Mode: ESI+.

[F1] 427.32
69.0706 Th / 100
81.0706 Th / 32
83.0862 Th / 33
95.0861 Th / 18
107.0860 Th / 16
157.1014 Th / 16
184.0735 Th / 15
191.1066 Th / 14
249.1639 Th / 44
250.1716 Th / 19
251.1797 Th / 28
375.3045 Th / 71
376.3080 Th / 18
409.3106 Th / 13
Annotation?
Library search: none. Formula: undetermined. By mass alone: 157.1014 C12H13+, 107.0860 C8H11+, 95.0861 C7H11+, 83.0862 C6H11+, 81.0706 C6H9+, 69.0706 C5H9+. RT = 69.6 min

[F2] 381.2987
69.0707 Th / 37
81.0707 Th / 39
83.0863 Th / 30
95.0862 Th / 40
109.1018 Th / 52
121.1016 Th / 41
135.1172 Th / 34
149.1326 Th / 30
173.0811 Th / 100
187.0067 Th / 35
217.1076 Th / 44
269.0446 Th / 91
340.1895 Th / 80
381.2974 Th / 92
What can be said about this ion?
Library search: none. Formula: undetermined. By mass alone: 121.1016 C9H13+, 109.1018 C8H13+, 95.0862 C7H11+, 83.0863 C6H11+, 81.0707 C6H9+, 69.0707 C5H9+. RT = 69.6 min

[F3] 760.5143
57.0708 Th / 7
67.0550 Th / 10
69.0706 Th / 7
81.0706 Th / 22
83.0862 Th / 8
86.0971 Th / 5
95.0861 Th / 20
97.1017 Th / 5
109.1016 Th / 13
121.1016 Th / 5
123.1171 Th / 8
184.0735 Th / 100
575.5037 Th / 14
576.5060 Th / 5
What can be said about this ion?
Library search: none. Formula: undetermined. By mass alone: 123.1171 C9H15+, 109.1016 C8H13+, 97.1017 C7H13+, 95.0861 C7H11+, 86.0971 C5H12N+, 83.0862 C6H11+, 81.0706 C6H9+, 69.0706 C5H9+, 67.0550 C5H7+, 57.0708 C4H9+. RT = 69.7 min

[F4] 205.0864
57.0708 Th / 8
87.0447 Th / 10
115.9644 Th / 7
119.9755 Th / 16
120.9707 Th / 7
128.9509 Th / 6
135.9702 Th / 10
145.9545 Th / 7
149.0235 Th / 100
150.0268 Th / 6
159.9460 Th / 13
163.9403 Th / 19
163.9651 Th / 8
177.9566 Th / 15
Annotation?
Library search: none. Formula: undetermined. By mass alone: 87.0447 C4H7O2+, 57.0708 C4H9+. RT = 69.7 min

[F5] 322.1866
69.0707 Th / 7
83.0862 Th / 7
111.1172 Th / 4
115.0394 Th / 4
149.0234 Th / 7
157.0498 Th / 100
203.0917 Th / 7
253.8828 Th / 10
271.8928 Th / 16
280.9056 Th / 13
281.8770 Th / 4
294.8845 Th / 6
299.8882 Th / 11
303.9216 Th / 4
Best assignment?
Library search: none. Formula: undetermined. By mass alone: 83.0862 C6H11+, 69.0707 C5H9+. RT = 69.8 min

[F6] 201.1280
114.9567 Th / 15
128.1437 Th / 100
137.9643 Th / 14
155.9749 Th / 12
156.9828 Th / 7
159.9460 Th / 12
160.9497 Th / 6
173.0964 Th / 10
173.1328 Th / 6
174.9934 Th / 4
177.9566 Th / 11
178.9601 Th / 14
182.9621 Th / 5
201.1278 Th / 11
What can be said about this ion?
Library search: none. Formula: undetermined. By mass alone: 173.1328 C13H17+, 128.1437 C8H18N+. RT = 69.8 min

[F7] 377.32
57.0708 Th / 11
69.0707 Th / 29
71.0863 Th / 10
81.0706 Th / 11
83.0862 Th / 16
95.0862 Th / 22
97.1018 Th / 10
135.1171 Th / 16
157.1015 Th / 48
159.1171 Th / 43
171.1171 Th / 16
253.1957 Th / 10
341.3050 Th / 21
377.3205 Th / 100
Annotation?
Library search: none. Formula: undetermined. By mass alone: 171.1171 C13H15+, 159.1171 C12H15+, 157.1015 C12H13+, 97.1018 C7H13+, 95.0862 C7H11+, 83.0862 C6H11+, 81.0706 C6H9+, 71.0863 C5H11+, 69.0707 C5H9+, 57.0708 C4H9+. RT = 69.8 min

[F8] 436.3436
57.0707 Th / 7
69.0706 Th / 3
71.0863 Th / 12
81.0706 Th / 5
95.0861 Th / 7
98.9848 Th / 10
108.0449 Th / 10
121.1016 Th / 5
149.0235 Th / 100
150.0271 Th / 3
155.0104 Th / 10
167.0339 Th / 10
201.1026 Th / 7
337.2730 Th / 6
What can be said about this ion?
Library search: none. Formula: undetermined. By mass alone: 121.1016 C9H13+, 108.0449 C6H6NO+, 95.0861 C7H11+, 81.0706 C6H9+, 71.0863 C5H11+, 57.0707 C4H9+. RT = 69.8 min

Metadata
Source: Aspergillus aculeatus
Mass spectrometer: Q Exactive
Dataset: FAC-MS A terreus
Keywords: FAC-MS
